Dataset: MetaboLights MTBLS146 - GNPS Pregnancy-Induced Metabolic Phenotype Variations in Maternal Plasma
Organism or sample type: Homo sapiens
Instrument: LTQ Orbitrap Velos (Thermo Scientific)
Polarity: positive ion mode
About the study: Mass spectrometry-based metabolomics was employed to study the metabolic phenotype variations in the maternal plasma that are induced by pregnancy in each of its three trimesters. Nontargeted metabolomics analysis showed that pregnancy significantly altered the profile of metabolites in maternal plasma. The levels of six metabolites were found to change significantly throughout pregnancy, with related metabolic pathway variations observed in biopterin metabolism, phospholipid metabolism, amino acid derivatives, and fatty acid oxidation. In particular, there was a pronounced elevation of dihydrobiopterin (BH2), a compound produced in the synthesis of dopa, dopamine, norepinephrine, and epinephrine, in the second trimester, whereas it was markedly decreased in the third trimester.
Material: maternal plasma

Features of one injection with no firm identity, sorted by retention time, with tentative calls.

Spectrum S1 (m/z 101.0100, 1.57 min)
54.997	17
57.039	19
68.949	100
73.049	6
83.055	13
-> Reads as inorganic or metal-containing ion. This scan alone may not settle the call. (p = 0.78)

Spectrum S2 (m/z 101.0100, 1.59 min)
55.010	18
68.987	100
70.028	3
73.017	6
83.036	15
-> Reads as inorganic or metal-containing ion. This scan alone may not settle the call. (p = 0.78)

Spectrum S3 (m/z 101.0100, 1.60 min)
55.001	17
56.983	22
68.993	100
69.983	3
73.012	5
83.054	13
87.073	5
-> Reads as inorganic or metal-containing ion. This scan alone may not settle the call. (p = 0.78)

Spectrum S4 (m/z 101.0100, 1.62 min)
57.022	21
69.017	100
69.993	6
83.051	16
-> Reads as inorganic or metal-containing ion. This scan alone may not settle the call. (p = 0.78)

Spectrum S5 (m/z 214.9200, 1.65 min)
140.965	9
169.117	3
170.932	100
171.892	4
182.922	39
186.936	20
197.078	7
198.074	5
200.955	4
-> Reads as inorganic or metal-containing ion. (p = 0.65)

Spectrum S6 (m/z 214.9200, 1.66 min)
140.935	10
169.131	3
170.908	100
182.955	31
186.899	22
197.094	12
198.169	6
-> Reads as inorganic or metal-containing ion. This scan alone may not settle the call. (p = 0.78)

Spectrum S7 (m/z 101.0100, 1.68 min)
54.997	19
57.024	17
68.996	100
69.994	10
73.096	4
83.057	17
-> Reads as inorganic or metal-containing ion. This scan alone may not settle the call. (p = 0.78)

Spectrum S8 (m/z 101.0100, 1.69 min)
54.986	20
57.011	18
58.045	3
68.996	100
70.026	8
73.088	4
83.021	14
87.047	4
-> Reads as inorganic or metal-containing ion. This scan alone may not settle the call. (p = 0.78)

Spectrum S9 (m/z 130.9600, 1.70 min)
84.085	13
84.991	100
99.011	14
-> Reads as inorganic or metal-containing ion. This scan alone may not settle the call. (p = 0.78)

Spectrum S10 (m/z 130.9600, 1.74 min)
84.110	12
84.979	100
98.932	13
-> Reads as inorganic or metal-containing ion. (p = 0.80)

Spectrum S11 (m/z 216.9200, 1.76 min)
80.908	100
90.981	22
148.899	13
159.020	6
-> Reads as inorganic or metal-containing ion. (p = 0.65)

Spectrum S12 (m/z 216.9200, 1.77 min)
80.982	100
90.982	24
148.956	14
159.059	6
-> Reads as inorganic or metal-containing ion. (p = 0.80)

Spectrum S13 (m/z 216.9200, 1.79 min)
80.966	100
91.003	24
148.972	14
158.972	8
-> Reads as inorganic or metal-containing ion. This scan alone may not settle the call. (p = 0.78)

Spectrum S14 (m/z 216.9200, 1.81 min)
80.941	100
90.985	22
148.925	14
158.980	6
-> Reads as inorganic or metal-containing ion. (p = 0.65)

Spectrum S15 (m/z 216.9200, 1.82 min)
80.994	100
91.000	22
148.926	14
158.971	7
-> Reads as inorganic or metal-containing ion. This scan alone may not settle the call. (p = 0.78)

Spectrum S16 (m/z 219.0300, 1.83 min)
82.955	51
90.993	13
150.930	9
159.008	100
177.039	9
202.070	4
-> Reads as inorganic or metal-containing ion. This scan alone may not settle the call. (p = 0.78)
